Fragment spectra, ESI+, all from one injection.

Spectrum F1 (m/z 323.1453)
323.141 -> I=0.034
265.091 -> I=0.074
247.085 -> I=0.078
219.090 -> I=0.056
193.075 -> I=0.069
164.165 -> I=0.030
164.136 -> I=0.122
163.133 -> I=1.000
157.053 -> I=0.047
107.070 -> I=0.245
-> Small ions: 163.133 C8H19O3+, 107.070 C4H11O3+. Observed at 2.8 min.

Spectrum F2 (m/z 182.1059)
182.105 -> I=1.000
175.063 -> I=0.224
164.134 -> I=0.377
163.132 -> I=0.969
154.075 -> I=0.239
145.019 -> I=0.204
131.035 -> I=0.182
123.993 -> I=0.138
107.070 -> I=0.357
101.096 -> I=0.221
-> Losses from the precursor: C2H4 to 154.075. Observed at 2.8 min.

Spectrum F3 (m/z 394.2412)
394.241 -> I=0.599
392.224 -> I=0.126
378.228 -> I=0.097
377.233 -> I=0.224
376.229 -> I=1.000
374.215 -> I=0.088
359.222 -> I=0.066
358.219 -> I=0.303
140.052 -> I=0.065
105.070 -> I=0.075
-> Losses from the precursor: H2O to 376.229, 2 H2O to 358.219. Tentative formulas, best first: C22H36NO3S+ (71% of fragment height). Under C22H36NO3S+: peaks explained: 376.229 C22H34NO2S+, 358.219 C22H32NOS+. Observed at 2.9 min.

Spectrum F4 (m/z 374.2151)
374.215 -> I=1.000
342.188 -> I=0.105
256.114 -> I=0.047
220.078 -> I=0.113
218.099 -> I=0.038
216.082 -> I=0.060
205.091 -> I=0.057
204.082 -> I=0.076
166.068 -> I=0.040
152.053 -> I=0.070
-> Losses from the precursor: CH4O to 342.188. Observed at 2.9 min.

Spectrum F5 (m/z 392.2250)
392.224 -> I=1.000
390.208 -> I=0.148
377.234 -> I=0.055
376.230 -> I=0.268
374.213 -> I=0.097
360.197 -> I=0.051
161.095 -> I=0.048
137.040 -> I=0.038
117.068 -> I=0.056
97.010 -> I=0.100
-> Losses from the precursor: H2O to 374.213, CH4O to 360.197. Assigned ions: 374.213 C22H32NO2S+, 97.010 C5H5S+. Best ion formula, uncertain: C22H34NO3S+. Observed at 3.0 min.

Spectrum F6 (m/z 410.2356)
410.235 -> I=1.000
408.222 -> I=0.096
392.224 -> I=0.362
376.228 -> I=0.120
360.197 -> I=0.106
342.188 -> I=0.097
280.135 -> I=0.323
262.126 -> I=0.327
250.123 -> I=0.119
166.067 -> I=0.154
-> Losses from the precursor: H2O to 392.224. Best ion formula, uncertain: C22H36NO4S+. This scan alone may not settle the call. Confidence 0.65. Observed at 3.0 min.

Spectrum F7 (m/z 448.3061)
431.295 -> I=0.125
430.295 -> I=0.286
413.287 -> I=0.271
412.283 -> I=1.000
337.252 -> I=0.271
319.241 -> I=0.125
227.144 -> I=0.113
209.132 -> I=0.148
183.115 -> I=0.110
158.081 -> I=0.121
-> Losses from the precursor: H2O to 430.295, 2 H2O to 412.283. Fragments: 430.295 C26H40NO4+, 412.283 C26H38NO3+, 337.252 C24H33O+, 319.241 C24H31+, 209.132 C16H17+, 158.081 C7H12NO3+. [M+H-H2O]+ of C26H43NO6; best candidate, uncertain: glycocholic acid, CC(CCC(=O)NCC(=O)O)C1CCC2C3C(O)CC4CC(O)CCC4(C)C3CC(O)C12C. Confidence 0.61. Observed at 3.0 min.
Structure candidates, most likely first: glycocholic acid, CC(CCC(=O)NCC(=O)O)C1CCC2C3C(O)CC4CC(O)CCC4(C)C3CC(O)C12C as [M+H-H2O]+ 61%; 7-oxo-glycolithocholate, CC(CCC(=O)NCC(=O)O)C1CCC2C3C(=O)CC4CC(O)CCC4(C)C3CCC12C as [M+H]+ 7%; not listed 32%

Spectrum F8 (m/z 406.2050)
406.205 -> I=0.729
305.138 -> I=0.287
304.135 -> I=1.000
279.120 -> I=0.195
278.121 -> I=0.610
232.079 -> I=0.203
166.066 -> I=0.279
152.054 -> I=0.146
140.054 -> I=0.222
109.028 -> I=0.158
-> Small ions: 166.066 C12H8N+. Observed at 3.0 min.

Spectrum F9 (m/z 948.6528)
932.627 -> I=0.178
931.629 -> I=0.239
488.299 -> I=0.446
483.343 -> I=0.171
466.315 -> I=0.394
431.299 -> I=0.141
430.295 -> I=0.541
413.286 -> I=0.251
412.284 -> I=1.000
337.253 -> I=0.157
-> Losses from the precursor: NH3 to 931.629. [2M+NH4]+ of C26H43NO6; a weak lead is glycocholic acid, CC(CCC(=O)NCC(=O)O)C1CCC2C3C(O)CC4CC(O)CCC4(C)C3CC(O)C12C or something close to it. This ion alone may not settle the call. Confidence 0.67. Observed at 3.0 min.

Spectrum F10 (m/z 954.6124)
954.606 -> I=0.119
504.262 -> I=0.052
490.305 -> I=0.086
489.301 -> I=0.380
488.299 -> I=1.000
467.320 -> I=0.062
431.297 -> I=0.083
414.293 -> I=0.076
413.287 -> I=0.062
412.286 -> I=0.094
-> Best ion formula, uncertain: C52H86N2NaO12+. What was isolated is the M+1 isotope of that ion. Confidence 0.71. Observed at 3.0 min.

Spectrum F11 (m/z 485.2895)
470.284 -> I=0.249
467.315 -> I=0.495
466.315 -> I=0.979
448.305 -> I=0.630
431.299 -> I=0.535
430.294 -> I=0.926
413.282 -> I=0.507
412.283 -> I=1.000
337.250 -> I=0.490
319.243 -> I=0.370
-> Unassigned. Observed at 3.0 min.

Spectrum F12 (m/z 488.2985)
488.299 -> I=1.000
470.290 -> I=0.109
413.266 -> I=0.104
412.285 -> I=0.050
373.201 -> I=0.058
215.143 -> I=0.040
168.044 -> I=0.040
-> Losses from the precursor: C2H5NO2 to 413.266. Fragment formulas: 470.290 C26H41NNaO5+, 412.285 C26H38NO3+, 215.143 C15H19O+. Ion C26H43NNaO6+, likely [M+Na]+ of C26H43NO6; structure open. Class: Steroids and steroid derivatives. Confidence 0.72. Observed at 3.1 min.
Structure candidates for C26H43NO6 [M+Na]+, most likely first: CC(CCC(=O)NCC(=O)O)C1CCC2C3CC(O)C4CC(O)CCC4(C)C3CC(O)C12C 10%; CC(CCC(=O)NCC(=O)O)C1CCC2C3(O)CCC4CC(O)CCC4(C)C3CC(O)C12C 5%; glycohyocholic acid, CC(CCC(=O)NCC(=O)O)C1CCC2C3C(O)C(O)C4CC(O)CCC4(C)C3CCC12C 5%; not listed 80%

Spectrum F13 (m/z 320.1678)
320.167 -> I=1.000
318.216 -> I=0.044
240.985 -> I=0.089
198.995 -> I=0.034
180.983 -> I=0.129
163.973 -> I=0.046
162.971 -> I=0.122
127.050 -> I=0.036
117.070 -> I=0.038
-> Best ion formula, uncertain: C18H26NO2S+. This scan alone may not settle the call. Observed at 3.1 min.

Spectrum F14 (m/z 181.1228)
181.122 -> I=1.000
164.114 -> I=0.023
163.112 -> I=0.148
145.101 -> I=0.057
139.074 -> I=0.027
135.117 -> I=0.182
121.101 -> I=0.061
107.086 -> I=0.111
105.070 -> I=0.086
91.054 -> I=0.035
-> Losses from the precursor: H2O to 163.112, 2 H2O to 145.101, CH2O2 to 135.117, C2H4O2 to 121.101. Fragments: 163.112 C11H15O+, 145.101 C11H13+, 135.117 C10H15+, 121.101 C9H13+, 107.086 C8H11+, 105.070 C8H9+. [M+H]+ of C11H16O2, probably Dihydroactinidiolide, CC1(C)CCCC2(C)OC(=O)C=C12. Confidence 0.74. Observed at 3.2 min.
Structure candidates for C11H16O2 [M+H]+, most likely first: Dihydroactinidiolide, CC1(C)CCCC2(C)OC(=O)C=C12 74%; 3,6,6-trimethyl-4,5,7,7a-tetrahydro-1-benzofuran-2-one, CC1=C2CCC(C)(C)CC2OC1=O 6%; 3,4-dimethyl-1-oxaspiro[4.5]dec-3-en-2-one, CC1=C(C)C2(CCCCC2)OC1=O 5%; not listed 15%

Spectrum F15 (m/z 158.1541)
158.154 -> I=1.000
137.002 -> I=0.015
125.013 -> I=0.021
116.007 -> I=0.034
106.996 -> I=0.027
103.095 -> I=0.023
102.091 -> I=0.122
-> Losses from the precursor: C4H8 to 102.091. Best ion formula, uncertain: C9H20NO+. This scan alone may not settle the call. Confidence 0.79. Observed at 3.3 min.

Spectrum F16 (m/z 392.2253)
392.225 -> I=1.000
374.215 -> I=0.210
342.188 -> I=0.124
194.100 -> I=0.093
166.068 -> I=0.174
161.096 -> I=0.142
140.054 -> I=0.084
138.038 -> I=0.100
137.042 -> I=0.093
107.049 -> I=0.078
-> Losses from the precursor: H2O to 374.215. Fragment formulas: 374.215 C22H32NO2S+, 166.068 C9H12NS+, 161.096 C11H13O+. Best ion formula, uncertain: C22H34NO3S+. Confidence 0.70. Observed at 3.7 min.

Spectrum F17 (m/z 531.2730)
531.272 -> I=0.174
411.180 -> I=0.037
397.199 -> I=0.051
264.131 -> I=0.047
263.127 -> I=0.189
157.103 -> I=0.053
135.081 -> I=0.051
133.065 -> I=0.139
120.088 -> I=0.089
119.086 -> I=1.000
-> Small ions: 135.081 C9H11O+, 119.086 C9H11+. Observed at 3.9 min.

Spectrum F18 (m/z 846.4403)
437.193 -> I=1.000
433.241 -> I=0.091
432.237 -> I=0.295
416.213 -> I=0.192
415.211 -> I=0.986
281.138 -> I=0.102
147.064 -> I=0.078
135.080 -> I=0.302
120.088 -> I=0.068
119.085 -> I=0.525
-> Best ion formula, uncertain: C48H64NO12+. This ion alone may not settle the call. Confidence 0.72. Observed at 3.9 min.

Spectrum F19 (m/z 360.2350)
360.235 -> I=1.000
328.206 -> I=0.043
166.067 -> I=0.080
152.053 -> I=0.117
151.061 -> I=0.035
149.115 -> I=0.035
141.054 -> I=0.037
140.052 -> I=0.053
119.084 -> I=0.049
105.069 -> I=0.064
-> Best ion formula, uncertain: C22H34NOS+. This scan alone may not settle the call. Observed at 4.9 min.

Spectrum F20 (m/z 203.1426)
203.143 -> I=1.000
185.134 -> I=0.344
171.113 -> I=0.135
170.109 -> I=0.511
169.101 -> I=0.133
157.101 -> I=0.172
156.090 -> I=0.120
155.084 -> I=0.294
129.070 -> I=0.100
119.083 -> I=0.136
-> Losses from the precursor: C2H6O to 157.101. Ion C14H19O+, likely [M+H]+ of C14H18O; structure open. Confidence 0.76. Observed at 5.2 min.

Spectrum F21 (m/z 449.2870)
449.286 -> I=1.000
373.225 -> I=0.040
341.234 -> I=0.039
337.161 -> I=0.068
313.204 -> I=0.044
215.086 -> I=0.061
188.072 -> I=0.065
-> Composition C24H42NaO6+; not identified further. This ion alone may not settle the call. Observed at 5.5 min.

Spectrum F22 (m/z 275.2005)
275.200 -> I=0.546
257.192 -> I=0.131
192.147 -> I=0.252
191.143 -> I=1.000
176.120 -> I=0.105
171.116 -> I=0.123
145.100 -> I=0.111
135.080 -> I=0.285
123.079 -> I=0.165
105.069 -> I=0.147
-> Composition C18H27O2+; not identified further. This scan alone may not settle the call. Confidence 0.95. Observed at 5.7 min.
Structure candidates for C18H26O2 [M+H]+, most likely first: CC(=O)C=CC=C(C)C=CC12OC1(C)CCCC2(C)C 32%; CC(=O)CCC=C(C)C=CC1=C(C)C(=O)CCC1(C)C 15%; CC(=O)CCC=C(C)C=CC1C(C)=CC(=O)CC1(C)C 4%; CC(=O)C=CC1(C)C(C)CCC2(C)C(C)=CC(=O)CC21 4%; not listed 45%

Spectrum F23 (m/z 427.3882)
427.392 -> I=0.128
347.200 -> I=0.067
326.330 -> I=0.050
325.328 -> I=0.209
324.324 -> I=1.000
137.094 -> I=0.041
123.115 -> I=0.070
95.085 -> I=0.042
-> Fragments: 324.324 C21H42NO+, 95.085 C7H11+. [M+H]+ of C25H50N2O3; a weak lead is carboxymethyl-dimethyl-[3-(octadecanoylamino)propyl]azanium, CCCCCCCCCCCCCCCCCC(=O)NCCC[N+](C)(C)CC(=O)[O-] or something close to it. Confidence 0.68. Observed at 6.4 min.
Structure candidates for C25H50N2O3 [M+H]+, most likely first: carboxymethyl-dimethyl-[3-(octadecanoylamino)propyl]azanium, CCCCCCCCCCCCCCCCCC(=O)NCCC[N+](C)(C)CC(=O)[O-] 68%; CC(C)CCCCCCCCCCCCCCC(=O)NCCC[N+](C)(C)CC(=O)[O-] 6%; not listed 26%

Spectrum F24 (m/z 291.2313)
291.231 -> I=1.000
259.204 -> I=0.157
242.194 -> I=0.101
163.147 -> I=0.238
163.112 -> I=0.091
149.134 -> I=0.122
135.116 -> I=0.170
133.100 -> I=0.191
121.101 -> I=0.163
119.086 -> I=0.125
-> Losses from the precursor: CH4O to 259.204. Best ion formula, uncertain: C19H31O2+. This scan alone may not settle the call. Observed at 8.5 min.

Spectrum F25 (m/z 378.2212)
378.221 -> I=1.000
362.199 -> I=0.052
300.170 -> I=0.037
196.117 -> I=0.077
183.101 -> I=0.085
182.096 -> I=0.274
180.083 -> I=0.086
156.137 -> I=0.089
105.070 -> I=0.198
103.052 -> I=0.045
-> Composition C28H28N+; not identified further. This scan alone may not settle the call. Observed at 8.5 min.

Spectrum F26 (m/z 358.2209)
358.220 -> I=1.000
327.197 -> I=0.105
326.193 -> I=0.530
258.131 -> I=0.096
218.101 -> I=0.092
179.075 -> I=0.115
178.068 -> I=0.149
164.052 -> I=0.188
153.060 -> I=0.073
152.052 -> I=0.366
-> Losses from the precursor: CH4O to 326.193. Assigned ions: 326.193 C21H28NS+, 152.052 C8H10NS+. Ion C22H32NOS+, likely [M+H]+ of C22H31NOS; structure open. Confidence 0.79. Observed at 8.7 min.
Structure candidates for C22H31NOS [M+H]+, most likely first: C=CCC(CCC=CC=CCCC=Cc1csc(C2CC2C)n1)OC (in silico) 11%; C=CCC(O)CCC(C)=CC=CCCC=Cc1csc(C2CC2C)n1 10%; not listed 79%

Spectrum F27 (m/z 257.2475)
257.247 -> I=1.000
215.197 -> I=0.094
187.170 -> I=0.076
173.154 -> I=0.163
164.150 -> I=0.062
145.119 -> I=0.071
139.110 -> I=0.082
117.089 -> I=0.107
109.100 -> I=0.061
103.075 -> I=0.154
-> Composition C16H33O2+; not identified further. This scan alone may not settle the call. Observed at 8.7 min.

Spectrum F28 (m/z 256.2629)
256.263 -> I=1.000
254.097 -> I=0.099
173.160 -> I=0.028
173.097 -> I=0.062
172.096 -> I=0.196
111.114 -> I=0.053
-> Best ion formula, uncertain: C16H34NO+. This scan alone may not settle the call. Observed at 9.1 min.

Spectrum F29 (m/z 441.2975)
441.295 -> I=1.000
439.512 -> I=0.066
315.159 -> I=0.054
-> Composition C26H42NaO4+; not identified further. This ion alone may not settle the call. Observed at 10.5 min.

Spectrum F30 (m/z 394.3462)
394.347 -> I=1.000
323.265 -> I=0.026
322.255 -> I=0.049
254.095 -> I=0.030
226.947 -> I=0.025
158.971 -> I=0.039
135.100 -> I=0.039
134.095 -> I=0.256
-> Composition C28H44N+; not identified further. This scan alone may not settle the call. Observed at 11.0 min.

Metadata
Organism: Cyanobacteria
MS platform: maXis
Study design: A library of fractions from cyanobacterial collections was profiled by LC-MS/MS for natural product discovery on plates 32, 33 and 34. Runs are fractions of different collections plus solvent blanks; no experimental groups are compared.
Data set: Cyanobacteria Plate 32 33 34
Repository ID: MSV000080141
